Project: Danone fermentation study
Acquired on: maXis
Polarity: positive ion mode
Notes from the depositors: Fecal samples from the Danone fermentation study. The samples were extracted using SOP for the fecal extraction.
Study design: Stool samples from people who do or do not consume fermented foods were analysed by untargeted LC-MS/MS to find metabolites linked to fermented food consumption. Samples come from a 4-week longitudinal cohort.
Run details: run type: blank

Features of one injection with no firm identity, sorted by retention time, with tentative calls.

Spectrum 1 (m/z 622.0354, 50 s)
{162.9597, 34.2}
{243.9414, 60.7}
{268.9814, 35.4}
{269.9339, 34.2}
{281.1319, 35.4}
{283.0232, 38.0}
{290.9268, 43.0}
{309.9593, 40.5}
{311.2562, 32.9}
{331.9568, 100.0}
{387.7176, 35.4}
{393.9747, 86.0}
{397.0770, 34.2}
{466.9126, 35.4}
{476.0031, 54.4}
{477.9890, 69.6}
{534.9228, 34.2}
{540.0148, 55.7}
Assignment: Likely inorganic or metal-containing ion.

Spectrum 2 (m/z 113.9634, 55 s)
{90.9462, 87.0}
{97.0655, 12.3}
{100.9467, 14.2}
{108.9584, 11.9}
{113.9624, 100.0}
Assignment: Likely iron adduct ion: FeC2H4NO+.

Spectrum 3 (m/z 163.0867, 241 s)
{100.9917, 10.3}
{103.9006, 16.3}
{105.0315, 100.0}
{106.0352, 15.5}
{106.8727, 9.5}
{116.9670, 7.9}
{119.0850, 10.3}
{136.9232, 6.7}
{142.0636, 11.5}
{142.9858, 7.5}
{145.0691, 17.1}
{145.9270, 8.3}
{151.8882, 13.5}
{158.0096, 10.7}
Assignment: Ion formula probably C9H11N2O+. This scan alone may not settle the call.

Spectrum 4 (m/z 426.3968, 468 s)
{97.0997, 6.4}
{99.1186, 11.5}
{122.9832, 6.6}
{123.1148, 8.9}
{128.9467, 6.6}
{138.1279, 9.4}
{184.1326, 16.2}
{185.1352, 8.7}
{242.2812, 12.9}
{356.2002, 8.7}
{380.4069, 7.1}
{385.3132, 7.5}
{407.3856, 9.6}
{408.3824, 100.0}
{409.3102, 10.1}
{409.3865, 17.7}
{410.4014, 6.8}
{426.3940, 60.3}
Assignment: Ion formula probably C26H52NO3+. This scan alone may not settle the call.
Peak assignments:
138.1279 = C9H16N+
184.1326 = C10H18NO2+
408.3824 = C26H50NO2+ (loss of H2O)
426.3940 = C26H52NO3+ precursor

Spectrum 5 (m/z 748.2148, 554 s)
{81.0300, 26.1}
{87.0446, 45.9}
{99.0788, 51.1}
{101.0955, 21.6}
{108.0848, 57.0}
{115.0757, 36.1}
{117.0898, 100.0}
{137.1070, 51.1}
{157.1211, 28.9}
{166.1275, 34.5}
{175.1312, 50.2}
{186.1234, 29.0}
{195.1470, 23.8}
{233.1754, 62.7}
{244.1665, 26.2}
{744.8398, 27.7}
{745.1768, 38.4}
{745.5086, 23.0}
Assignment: Fragments with one fitting formula: 137.1070 C8H13N2+, 115.0757 C6H11O2+, 87.0446 C4H7O2+. Formula: undetermined. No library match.

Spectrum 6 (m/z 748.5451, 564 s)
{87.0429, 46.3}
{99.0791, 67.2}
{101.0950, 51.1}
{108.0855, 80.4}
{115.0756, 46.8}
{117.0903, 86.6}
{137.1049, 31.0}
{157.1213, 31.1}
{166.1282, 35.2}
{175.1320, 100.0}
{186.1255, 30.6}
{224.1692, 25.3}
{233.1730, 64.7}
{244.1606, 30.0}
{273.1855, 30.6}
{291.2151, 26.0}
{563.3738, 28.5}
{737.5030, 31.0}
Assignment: Fragments with one fitting formula: 115.0756 C6H11O2+. Formula: undetermined. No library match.

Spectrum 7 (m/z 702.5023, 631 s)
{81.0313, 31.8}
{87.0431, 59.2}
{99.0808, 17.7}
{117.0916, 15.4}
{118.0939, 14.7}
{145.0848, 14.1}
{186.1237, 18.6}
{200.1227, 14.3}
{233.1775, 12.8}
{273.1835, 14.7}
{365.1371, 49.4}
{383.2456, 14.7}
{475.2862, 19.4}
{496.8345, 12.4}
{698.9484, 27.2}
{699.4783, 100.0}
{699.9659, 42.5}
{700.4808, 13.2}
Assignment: Fragments with one fitting formula: 117.0916 C6H13O2+, 99.0808 C6H11O+, 87.0431 C4H7O2+. Formula: undetermined. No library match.

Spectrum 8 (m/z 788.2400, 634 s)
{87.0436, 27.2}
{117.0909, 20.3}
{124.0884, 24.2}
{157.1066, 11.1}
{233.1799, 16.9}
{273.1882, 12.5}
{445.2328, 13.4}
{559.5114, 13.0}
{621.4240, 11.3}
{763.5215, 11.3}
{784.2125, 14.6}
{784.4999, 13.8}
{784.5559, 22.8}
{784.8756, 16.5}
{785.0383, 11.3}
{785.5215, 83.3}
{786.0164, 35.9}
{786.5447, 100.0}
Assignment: Fragments with one fitting formula: 87.0436 C4H7O2+. Formula: undetermined. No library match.
